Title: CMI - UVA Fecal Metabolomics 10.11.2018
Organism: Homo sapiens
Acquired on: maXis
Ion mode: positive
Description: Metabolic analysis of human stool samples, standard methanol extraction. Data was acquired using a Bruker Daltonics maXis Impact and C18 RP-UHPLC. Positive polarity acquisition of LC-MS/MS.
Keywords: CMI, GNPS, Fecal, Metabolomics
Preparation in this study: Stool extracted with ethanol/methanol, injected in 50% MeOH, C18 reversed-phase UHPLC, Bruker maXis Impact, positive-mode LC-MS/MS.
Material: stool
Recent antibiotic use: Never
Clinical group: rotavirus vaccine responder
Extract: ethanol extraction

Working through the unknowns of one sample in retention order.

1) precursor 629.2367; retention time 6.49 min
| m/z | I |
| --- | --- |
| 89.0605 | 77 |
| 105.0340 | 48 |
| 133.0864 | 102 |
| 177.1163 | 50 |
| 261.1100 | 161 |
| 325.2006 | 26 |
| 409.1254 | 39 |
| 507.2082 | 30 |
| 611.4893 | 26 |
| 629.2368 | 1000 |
Best ion formula, uncertain: C36H37O10+. This ion alone may not settle the call.

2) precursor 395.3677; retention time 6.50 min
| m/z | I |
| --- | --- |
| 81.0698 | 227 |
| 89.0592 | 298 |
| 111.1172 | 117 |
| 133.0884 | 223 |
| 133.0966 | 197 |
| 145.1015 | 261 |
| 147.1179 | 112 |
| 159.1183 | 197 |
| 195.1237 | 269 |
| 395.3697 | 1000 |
Best ion formula, uncertain: C29H47+. A better scan would help confirm this.

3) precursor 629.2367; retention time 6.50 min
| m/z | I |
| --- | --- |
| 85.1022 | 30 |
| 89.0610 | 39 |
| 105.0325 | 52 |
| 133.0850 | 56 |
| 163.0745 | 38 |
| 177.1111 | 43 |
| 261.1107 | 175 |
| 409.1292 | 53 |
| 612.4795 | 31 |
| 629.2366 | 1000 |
Best ion formula, uncertain: C36H37O10+. This ion alone may not settle the call.

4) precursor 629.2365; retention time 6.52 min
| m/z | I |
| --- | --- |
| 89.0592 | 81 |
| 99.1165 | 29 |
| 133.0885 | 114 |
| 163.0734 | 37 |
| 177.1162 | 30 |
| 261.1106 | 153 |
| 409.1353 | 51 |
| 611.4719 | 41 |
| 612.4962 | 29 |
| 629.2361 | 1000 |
Fragments with one fitting formula: 99.1165 C7H15+, 89.0592 C4H9O2+.

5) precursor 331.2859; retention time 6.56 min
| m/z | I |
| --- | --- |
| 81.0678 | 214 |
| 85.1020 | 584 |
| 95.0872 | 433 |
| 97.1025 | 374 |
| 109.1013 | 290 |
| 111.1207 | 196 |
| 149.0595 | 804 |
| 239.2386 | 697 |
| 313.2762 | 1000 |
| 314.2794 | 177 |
Ion formula C19H39O4+; adduct and structure open. A better scan would help confirm this.

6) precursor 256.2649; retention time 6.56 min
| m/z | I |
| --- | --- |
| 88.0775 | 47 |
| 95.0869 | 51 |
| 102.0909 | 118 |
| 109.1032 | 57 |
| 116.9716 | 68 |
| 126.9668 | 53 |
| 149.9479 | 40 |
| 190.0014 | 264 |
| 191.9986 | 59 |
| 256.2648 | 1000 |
Best ion formula, uncertain: C16H34NO+. A better scan would help confirm this.

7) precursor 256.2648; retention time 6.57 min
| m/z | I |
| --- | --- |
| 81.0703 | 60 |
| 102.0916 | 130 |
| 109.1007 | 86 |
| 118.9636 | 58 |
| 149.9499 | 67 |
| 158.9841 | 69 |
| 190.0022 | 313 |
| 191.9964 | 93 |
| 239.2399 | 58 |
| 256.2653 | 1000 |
Best ion formula, uncertain: C16H34NO+. A better scan would help confirm this.

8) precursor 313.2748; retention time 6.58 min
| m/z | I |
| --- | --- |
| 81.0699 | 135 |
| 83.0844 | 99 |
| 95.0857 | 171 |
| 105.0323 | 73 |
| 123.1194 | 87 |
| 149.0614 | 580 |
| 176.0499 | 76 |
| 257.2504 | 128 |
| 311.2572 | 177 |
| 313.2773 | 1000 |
Fragments with one fitting formula: 95.0857 C7H11+, 81.0699 C6H9+.

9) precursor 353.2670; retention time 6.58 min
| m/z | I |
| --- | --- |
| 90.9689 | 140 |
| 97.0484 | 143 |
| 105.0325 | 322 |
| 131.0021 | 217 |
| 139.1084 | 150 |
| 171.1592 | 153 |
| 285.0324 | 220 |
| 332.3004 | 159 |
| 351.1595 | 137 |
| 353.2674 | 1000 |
Best ion formula, uncertain: C19H38NaO4+. This ion alone may not settle the call. Much of the strong signal is not assigned to this ion.

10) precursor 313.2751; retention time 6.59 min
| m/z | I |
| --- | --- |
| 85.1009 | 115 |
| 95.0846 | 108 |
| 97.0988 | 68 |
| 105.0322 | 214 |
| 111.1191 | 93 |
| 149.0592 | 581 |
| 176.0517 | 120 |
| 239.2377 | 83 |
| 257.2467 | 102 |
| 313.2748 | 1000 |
Best ion formula, uncertain: C19H37O3+.

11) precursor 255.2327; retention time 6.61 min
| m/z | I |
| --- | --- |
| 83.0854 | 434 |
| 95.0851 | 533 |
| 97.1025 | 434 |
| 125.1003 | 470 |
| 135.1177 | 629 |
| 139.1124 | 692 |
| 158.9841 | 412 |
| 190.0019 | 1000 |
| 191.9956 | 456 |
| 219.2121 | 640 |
Ion formula C16H31O2+; adduct and structure open. Much of the strong signal is not assigned to this ion.

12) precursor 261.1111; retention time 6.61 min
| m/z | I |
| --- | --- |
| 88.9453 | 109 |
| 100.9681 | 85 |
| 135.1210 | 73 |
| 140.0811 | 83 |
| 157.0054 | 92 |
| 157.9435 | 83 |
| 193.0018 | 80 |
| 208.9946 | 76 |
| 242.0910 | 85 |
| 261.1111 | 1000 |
Best ion formula, uncertain: C13H18NaO4+. A better scan would help confirm this.

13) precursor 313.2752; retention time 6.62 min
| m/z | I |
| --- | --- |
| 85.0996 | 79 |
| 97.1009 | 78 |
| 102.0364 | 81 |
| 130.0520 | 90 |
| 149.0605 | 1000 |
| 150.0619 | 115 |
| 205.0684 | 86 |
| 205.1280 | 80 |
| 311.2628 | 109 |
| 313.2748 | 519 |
Best ion formula, uncertain: C19H37O3+.

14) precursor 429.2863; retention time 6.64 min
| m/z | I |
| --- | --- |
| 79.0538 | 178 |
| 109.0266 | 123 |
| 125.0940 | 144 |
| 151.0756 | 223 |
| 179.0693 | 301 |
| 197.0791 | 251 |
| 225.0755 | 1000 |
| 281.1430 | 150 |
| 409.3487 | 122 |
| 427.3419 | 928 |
Best ion formula, uncertain: C23H41O7+.

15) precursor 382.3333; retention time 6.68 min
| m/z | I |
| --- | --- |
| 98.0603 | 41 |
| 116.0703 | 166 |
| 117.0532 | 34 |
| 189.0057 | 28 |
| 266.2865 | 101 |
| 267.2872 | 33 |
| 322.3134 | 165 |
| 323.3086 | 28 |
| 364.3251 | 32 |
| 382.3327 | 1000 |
Likely formula C23H43NO3 ([M+H]+, ion C23H44NO3+).
